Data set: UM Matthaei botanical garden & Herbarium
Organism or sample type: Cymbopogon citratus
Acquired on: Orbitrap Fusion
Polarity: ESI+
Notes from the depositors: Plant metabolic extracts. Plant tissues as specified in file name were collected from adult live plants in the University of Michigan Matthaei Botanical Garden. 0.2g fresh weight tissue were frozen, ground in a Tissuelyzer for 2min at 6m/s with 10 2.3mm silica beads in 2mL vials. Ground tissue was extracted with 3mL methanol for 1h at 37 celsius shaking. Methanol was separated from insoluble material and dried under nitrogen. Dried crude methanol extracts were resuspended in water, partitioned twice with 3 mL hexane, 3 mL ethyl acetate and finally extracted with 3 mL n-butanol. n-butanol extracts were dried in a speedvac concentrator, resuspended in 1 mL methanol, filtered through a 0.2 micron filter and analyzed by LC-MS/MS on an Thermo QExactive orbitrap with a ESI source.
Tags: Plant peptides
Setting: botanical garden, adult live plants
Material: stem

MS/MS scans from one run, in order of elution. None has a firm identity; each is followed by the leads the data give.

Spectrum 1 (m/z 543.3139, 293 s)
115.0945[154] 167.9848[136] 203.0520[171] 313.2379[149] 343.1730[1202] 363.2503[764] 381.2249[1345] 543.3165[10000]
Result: Ion formula probably C26H48NaO10+.
Peaks:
- 543.3165 C26H48NaO10+ precursor
- 381.2249 C19H34NaO6+
- 363.2503 C20H36NaO4+
- 343.1730 C15H28NaO7+
- 313.2379 C18H33O4+
- 203.0520 C6H12NaO6+

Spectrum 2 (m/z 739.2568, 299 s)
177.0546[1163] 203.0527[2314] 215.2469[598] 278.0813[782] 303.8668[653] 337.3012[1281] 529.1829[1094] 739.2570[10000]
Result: Ion formula probably C36H44NaO15+.
Peaks:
- 739.2570 C36H44NaO15+ precursor
- 529.1829 C29H30NaO8+
- 203.0527 C6H12NaO6+
- 177.0546 C10H9O3+

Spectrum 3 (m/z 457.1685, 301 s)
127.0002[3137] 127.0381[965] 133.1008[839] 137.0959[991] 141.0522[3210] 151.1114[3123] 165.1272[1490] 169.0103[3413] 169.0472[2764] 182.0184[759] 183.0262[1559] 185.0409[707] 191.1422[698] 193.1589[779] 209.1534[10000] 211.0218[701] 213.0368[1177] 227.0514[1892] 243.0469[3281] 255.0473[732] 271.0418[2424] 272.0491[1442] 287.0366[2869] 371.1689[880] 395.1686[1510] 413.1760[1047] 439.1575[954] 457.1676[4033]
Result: Candidate ion formulas, none certain: C19H30NaO11+, score 0.56. If right, neutral C19H30O11, [M+Na]+. Under C19H30NaO11+: main product ions: 439.1575 C19H28NaO10+, 395.1686 C18H28NaO8+, 287.0366 C9H12NaO9+, 271.0418 C9H12NaO8+, 255.0473 C9H12NaO7+, 243.0469 C8H12NaO7+, 213.0368 C7H10NaO6+, 211.0218 C7H8NaO6+, 209.1534 C13H21O2+, 193.1589 C13H21O+, 191.1422 C13H19O+, 183.0262 C6H8NaO5+, 169.0472 C6H10NaO4+, 169.0103 C5H6NaO5+, 165.1272 C11H17O+, 151.1114 C10H15O+, 141.0522 C5H10NaO3+, 137.0959 C9H13O+, 133.1008 C10H13+, 127.0002 C3H4NaO4+.

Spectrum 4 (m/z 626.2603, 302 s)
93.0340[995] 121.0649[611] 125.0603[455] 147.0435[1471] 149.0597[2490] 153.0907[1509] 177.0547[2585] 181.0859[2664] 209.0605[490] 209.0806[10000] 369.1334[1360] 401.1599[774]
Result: Ion formula probably C33H40NO11+.
Peaks:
- 401.1599 C22H25O7+
- 369.1334 C21H21O6+
- 209.0806 C11H13O4+
- 209.0605 C14H9O2+
- 181.0859 C10H13O3+
- 177.0547 C10H9O3+
- 153.0907 C9H13O2+
- 149.0597 C9H9O2+
- 147.0435 C9H7O2+
- 125.0603 C7H9O2+
- 121.0649 C8H9O+
- 93.0340 C6H5O+

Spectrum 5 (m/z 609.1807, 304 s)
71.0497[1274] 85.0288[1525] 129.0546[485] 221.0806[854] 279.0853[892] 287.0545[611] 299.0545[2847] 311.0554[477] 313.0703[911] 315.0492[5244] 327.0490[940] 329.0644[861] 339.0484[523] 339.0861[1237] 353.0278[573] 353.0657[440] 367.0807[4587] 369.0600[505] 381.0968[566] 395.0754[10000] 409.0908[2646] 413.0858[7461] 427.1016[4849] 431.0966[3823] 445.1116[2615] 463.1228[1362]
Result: Ion C28H33O15+, likely [M+H]+ of C28H32O15; structure open. Class: Flavonoids.
Peaks:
- 463.1228 C22H23O11+
- 445.1116 C22H21O10+
- 431.0966 C21H19O10+
- 427.1016 C22H19O9+
- 413.0858 C21H17O9+
- 381.0968 C21H17O7+
- 369.0600 C19H13O8+
- 367.0807 C20H15O7+
- 353.0657 C19H13O7+
- 339.0861 C19H15O6+
- 329.0644 C17H13O7+
- 327.0490 C17H11O7+
- 315.0492 C16H11O7+
- 313.0703 C17H13O6+
- 311.0554 C17H11O6+
- 299.0545 C16H11O6+
- 287.0545 C15H11O6+
- 279.0853 C14H15O6+
- 221.0806 C12H13O4+
- 129.0546 C6H9O3+
- 85.0288 C4H5O2+
- 71.0497 C4H7O+

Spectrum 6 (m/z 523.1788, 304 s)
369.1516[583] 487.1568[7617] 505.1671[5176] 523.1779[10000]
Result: Ion formula probably C23H32NaO12+.
Peaks:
- 523.1779 C23H32NaO12+ precursor
- 505.1671 C23H30NaO11+
- 369.1516 C16H26NaO8+

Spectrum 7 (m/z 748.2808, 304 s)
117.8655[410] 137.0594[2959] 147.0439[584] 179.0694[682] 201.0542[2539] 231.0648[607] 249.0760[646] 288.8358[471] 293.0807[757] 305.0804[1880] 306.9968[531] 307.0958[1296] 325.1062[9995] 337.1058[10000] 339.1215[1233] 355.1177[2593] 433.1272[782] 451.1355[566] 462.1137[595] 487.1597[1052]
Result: Ion C36H46NO16+, likely [M+NH4]+ of C36H42O16; structure open.
Peaks:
- 487.1597 C25H27O10+
- 433.1272 C25H21O7+
- 355.1177 C20H19O6+
- 339.1215 C20H19O5+
- 337.1058 C20H17O5+
- 325.1062 C19H17O5+
- 307.0958 C19H15O4+
- 305.0804 C19H13O4+
- 293.0807 C18H13O4+
- 249.0760 C13H13O5+
- 231.0648 C13H11O4+
- 201.0542 C12H9O3+
- 147.0439 C9H7O2+
- 137.0594 C8H9O2+

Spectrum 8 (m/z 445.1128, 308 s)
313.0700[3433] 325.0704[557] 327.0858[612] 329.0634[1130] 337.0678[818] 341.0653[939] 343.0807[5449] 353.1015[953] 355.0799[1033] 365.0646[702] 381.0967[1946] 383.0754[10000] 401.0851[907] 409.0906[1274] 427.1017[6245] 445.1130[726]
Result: Ion C22H21O10+, likely [M+H]+ of C22H20O10; structure open. Class: Flavonoids.
Peaks:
- 445.1130 C22H21O10+ precursor
- 427.1017 C22H19O9+
- 409.0906 C22H17O8+
- 401.0851 C20H17O9+
- 383.0754 C20H15O8+
- 381.0967 C21H17O7+
- 365.0646 C20H13O7+
- 355.0799 C19H15O7+
- 353.1015 C20H17O6+
- 343.0807 C18H15O7+
- 341.0653 C18H13O7+
- 327.0858 C18H15O6+
- 325.0704 C18H13O6+
- 313.0700 C17H13O6+

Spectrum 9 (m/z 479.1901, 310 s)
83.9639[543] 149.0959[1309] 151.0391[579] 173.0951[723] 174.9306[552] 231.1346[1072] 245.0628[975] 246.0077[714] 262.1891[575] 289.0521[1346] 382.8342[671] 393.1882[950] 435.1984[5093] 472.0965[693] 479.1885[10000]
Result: Ion C22H32NaO10+, likely [M+Na]+ of C22H32O10; structure open. A better scan would help confirm this.
Peaks:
- 479.1885 C22H32NaO10+ precursor
- 435.1984 C21H32NaO8+
- 393.1882 C19H30NaO7+
- 289.0521 C9H14NaO9+
- 245.0628 C8H14NaO7+
- 231.1346 C13H20NaO2+
- 151.0391 C8H7O3+
- 149.0959 C10H13O+
Ranked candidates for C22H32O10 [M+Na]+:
- CC1=CC(=O)CC(C)(C)C1C=CC(C)OC1OC(COC(=O)CC(=O)O)C(O)C(O)C1O (in silico): 0.12
- something else: 0.88

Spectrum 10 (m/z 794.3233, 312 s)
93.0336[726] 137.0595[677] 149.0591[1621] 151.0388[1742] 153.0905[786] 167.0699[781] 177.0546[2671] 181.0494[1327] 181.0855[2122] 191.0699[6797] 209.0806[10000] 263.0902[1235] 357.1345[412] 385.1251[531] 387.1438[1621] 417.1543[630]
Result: [M+NH4]+ of C38H48O17; a weak lead is COc1cc(C(O)C(CO)Oc2c(OC)cc(C3OC(c4cc(OC)c(O)c(OC)c4)C4COCC34)cc2OC)ccc1OC1OC(CO)C(O)C(O)C1O or something close to it. Class: Lignan glycosides.
Peaks:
- 417.1543 C22H25O8+
- 387.1438 C21H23O7+
- 357.1345 C20H21O6+
- 209.0806 C11H13O4+
- 191.0699 C11H11O3+
- 181.0855 C10H13O3+
- 181.0494 C9H9O4+
- 177.0546 C10H9O3+
- 167.0699 C9H11O3+
- 153.0905 C9H13O2+
- 151.0388 C8H7O3+
- 149.0591 C9H9O2+
- 137.0595 C8H9O2+
- 93.0336 C6H5O+

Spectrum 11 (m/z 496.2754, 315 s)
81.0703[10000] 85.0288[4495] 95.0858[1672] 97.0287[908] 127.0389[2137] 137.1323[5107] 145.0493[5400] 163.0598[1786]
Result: [M+NH4]+ of C22H38O11; a weak lead is Jasminoside N, CC(C)=CCCC(C)=CCOC1OC(COC2OC(CO)C(O)C(O)C2O)C(O)C(O)C1O or something close to it. Class: Prenol lipids.
Peaks:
- 163.0598 C6H11O5+
- 145.0493 C6H9O4+
- 137.1323 C10H17+
- 127.0389 C6H7O3+
- 97.0287 C5H5O2+
- 95.0858 C7H11+
- 85.0288 C4H5O2+
- 81.0703 C6H9+
Ranked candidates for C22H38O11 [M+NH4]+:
- Jasminoside N, CC(C)=CCCC(C)=CCOC1OC(COC2OC(CO)C(O)C(O)C2O)C(O)C(O)C1O: 0.12
- C=CC(C)(CCC=C(C)C)OC1OC(CO)C(OC2OC(CO)C(O)C(O)C2O)C(O)C1O: 0.09
- CC(C)=CCCC(C)=CCOC1OC(CO)C(OC2OC(CO)C(O)C(O)C2O)C(O)C1O: 0.06
- C=CC(C)(CCC=C(C)C)OC1OC(COC2OC(CO)C(O)C(O)C2O)C(O)C(O)C1O (in silico): 0.03
- something else: 0.70

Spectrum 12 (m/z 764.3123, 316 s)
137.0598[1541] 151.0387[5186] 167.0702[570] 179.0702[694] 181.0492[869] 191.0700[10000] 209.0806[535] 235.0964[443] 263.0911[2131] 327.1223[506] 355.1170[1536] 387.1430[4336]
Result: [M+NH4]+ of C37H46O16; a weak lead is COc1cc(C2OC(c3cc(OC)c(OC(CO)C(O)c4ccc(OC5OC(CO)C(O)C(O)C5O)c(OC)c4)c(OC)c3)C3COCC23)ccc1O or something close to it. Class: Lignan glycosides.
Peaks:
- 387.1430 C21H23O7+
- 355.1170 C20H19O6+
- 327.1223 C19H19O5+
- 263.0911 C14H15O5+
- 235.0964 C13H15O4+
- 209.0806 C11H13O4+
- 191.0700 C11H11O3+
- 181.0492 C9H9O4+
- 179.0702 C10H11O3+
- 167.0702 C9H11O3+
- 151.0387 C8H7O3+
- 137.0598 C8H9O2+

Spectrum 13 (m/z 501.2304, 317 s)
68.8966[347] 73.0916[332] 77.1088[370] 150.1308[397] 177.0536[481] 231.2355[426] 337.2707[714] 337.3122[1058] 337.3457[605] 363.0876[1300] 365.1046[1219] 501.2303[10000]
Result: Ion formula probably C22H38NaO11+. A better scan would help confirm this.

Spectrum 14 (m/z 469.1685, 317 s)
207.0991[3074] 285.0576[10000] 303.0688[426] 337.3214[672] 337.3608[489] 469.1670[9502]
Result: Ion formula probably C20H30NaO11+.
Peaks:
- 469.1670 C20H30NaO11+ precursor
- 303.0688 C10H16NaO9+
- 285.0576 C10H14NaO8+
- 207.0991 C10H16NaO3+

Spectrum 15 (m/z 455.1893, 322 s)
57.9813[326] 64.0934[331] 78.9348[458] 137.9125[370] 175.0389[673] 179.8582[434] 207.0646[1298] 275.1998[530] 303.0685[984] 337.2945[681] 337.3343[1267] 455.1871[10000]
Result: Ion formula probably C20H32NaO10+. A better scan would help confirm this.

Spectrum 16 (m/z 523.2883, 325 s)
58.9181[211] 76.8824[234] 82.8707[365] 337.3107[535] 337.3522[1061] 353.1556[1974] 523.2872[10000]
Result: Tentatively Mupirocin, CC(=CC(=O)OCCCCCCCCC(=O)O)CC1OCC(CC2OC2C(C)C(C)O)C(O)C1O (C26H44O9, [M+Na]+).
Peaks:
- 523.2872 C26H44NaO9+ precursor
- 353.1556 C16H26NaO7+
- 337.3107 C22H41O2+
Ranked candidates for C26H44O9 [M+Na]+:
- Mupirocin, CC(=CC(=O)OCCCCCCCCC(=O)O)CC1OCC(CC2OC2C(C)C(C)O)C(O)C1O: 0.52
- CC(=CC(=O)OCCCCCCCCC(=O)O)CC1OCC2CC(O)C(C(C)C(C)O)OC2C1O: 0.03
- something else: 0.45

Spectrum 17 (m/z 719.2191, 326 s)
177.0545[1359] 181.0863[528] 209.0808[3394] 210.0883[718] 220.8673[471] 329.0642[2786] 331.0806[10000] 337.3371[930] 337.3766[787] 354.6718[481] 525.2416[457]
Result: Ion C34H39O17+, likely [M+H]+ of C34H38O17; structure open.
Peaks:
- 331.0806 C17H15O7+
- 329.0642 C17H13O7+
- 209.0808 C11H13O4+
- 181.0863 C10H13O3+
- 177.0545 C10H9O3+

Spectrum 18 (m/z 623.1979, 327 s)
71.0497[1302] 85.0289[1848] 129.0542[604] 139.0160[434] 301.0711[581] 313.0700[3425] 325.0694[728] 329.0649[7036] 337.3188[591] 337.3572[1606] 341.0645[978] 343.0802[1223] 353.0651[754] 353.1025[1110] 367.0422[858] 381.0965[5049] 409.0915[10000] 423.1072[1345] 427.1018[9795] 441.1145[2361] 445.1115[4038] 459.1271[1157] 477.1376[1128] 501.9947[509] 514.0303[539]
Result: Ion C29H35O15+, likely [M+H]+ of C29H34O15; structure open. Class: Flavonoids.
Peaks:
- 477.1376 C23H25O11+
- 459.1271 C23H23O10+
- 445.1115 C22H21O10+
- 427.1018 C22H19O9+
- 381.0965 C21H17O7+
- 353.1025 C20H17O6+
- 353.0651 C19H13O7+
- 343.0802 C18H15O7+
- 341.0645 C18H13O7+
- 329.0649 C17H13O7+
- 325.0694 C18H13O6+
- 313.0700 C17H13O6+
- 301.0711 C16H13O6+
- 129.0542 C6H9O3+
- 85.0289 C4H5O2+
- 71.0497 C4H7O+

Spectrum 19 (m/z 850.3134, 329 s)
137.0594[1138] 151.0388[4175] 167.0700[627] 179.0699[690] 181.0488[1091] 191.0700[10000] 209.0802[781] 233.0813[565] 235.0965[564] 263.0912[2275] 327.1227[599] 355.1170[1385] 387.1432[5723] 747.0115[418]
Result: Ion C40H52NO19+, likely [M+NH4]+ of C40H48O19; structure open. A better scan would help confirm this.
Peaks:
- 387.1432 C21H23O7+
- 355.1170 C20H19O6+
- 327.1227 C19H19O5+
- 263.0912 C14H15O5+
- 235.0965 C13H15O4+
- 233.0813 C13H13O4+
- 209.0802 C11H13O4+
- 191.0700 C11H11O3+
- 181.0488 C9H9O4+
- 179.0699 C10H11O3+
- 167.0700 C9H11O3+
- 151.0388 C8H7O3+
- 137.0594 C8H9O2+
